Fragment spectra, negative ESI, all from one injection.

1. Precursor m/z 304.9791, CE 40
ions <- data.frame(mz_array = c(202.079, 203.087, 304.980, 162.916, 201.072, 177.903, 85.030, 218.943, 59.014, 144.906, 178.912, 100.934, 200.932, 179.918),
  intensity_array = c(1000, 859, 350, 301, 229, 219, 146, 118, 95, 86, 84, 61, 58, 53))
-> Fragments with one fitting formula: 85.030 C4H5O2-, 59.014 C2H3O2-. No formula scored well. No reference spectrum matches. Retention time: 0.7 min.

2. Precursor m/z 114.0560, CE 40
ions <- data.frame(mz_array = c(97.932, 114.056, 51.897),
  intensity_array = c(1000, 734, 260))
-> Tentative composition C5H8NO2-. This scan alone may not settle the call. Retention time: 0.7 min.

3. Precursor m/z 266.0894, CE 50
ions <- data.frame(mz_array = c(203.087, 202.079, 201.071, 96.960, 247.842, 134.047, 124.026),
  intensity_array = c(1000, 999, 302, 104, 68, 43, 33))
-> Tentative composition C10H12N5O4-. Much of the strong signal is not assigned to this ion. Retention time: 0.7 min.

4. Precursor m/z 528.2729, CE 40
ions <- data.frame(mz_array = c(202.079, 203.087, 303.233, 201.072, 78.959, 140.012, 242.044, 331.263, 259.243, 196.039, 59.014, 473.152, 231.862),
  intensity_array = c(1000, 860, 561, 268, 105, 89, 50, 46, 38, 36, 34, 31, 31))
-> Tentative composition C26H43NO8P-. Estimated probability 0.66. Retention time: 0.7 min.
Fragment ions: 303.233 = C20H31O2-; 242.044 = C6H13NO7P-; 140.012 = C2H7NO4P-; 78.959 = O3P-
Possible structures for C26H44NO8P [M-H]- (probability): 0.13 CCCCCC=CCC=CCC=CCC=CCCCC(=O)OC(COC=O)COP(=O)(O)OCCN (in silico); 0.03 CCCCCC=CCC=CCC=CCC=CCCCC(=O)OCC(COP(=O)(O)OCCN)OC=O (in silico); 0.84 other

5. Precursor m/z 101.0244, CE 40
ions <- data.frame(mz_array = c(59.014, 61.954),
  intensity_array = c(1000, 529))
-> The ion is C4H5O3-. This scan alone may not settle the call. Estimated probability 0.98. The spectrum may be mixed. Retention time: 0.7 min.
Fragment ions: 59.014 = C2H3O2-

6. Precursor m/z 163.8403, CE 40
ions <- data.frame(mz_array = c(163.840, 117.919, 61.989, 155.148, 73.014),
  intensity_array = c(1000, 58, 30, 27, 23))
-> Reads as inorganic or metal-containing ion. This scan alone may not settle the call. Estimated probability 0.78. Retention time: 0.7 min.

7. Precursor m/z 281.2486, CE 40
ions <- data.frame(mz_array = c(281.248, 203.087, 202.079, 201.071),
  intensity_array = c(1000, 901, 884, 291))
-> The ion is C18H33O2-. Possibly formed in the source. Much of the strong signal is not assigned to this ion. Retention time: 0.7 min.

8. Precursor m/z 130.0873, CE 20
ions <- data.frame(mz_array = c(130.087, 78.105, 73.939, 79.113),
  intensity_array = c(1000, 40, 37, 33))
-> The ion is C6H12NO2-. Retention time: 0.8 min.

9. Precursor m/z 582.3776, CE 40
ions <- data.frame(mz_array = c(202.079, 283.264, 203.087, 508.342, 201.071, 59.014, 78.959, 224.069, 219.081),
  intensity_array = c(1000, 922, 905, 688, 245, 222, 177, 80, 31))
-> Likely the lipid LPC 18:0 (C26H54NO7P, [M+CH3COO]-). Estimated probability 0.79. Retention time: 0.8 min.
Fragment ions: 508.342 = C25H51NO7P-; 283.264 = C18H35O2-; 224.069 = C7H15NO5P-; 78.959 = O3P-; 59.014 = C2H3O2-

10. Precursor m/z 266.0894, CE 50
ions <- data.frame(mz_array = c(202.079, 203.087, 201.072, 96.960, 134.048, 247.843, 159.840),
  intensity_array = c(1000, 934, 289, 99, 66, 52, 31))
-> Tentative composition C10H12N5O4-. Much of the strong signal is not assigned to this ion. Retention time: 0.8 min.

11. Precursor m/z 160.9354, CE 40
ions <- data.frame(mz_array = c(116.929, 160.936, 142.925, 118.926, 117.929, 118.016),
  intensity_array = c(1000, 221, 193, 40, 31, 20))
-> Reads as inorganic or metal-containing ion. Estimated probability 0.80. Retention time: 0.8 min.

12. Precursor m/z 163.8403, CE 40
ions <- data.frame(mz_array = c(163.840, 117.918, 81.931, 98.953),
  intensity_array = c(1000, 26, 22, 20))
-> Reads as inorganic or metal-containing ion. This scan alone may not settle the call. Estimated probability 0.78. Retention time: 0.8 min.

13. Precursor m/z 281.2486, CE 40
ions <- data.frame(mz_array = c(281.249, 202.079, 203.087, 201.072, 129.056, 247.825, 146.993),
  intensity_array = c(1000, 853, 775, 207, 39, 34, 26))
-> The ion is C18H33O2-. Much of the strong signal is not assigned to this ion. Retention time: 0.8 min.

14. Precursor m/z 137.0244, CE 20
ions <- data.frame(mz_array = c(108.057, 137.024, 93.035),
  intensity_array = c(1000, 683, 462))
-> Ion C7H5O3-, likely [M-H]- of C7H6O3; structure open. The spectrum may be mixed. Retention time: 0.8 min.

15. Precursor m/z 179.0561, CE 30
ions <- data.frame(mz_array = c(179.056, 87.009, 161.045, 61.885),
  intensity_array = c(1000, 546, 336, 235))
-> Ion C6H11O6-, likely [M-H]- of C6H12O6; structure open. Estimated probability 0.88. The spectrum may be mixed. Retention time: 0.9 min.
Fragment ions: 179.056 = C6H11O6- (precursor); 161.045 = C6H9O5-; 87.009 = C3H3O3-
Possible structures for C6H12O6 [M-H]- (probability): 0.30 myo-Inositol, OC1C(O)C(O)C(O)C(O)C1O; 0.04 3-deoxy-arabino-hexonic acid, O=C(O)C(O)CC(O)C(O)CO; 0.66 other

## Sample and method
MS platform: Thermo Orbitrap Exploris 120
Run type: pooled QC
Sample metadata: material: Colon; chromatography: HILIC; Atlantis Premier BEH Z-HILIC Column (2.1 × 100 mm, 1.7 μm)
Study: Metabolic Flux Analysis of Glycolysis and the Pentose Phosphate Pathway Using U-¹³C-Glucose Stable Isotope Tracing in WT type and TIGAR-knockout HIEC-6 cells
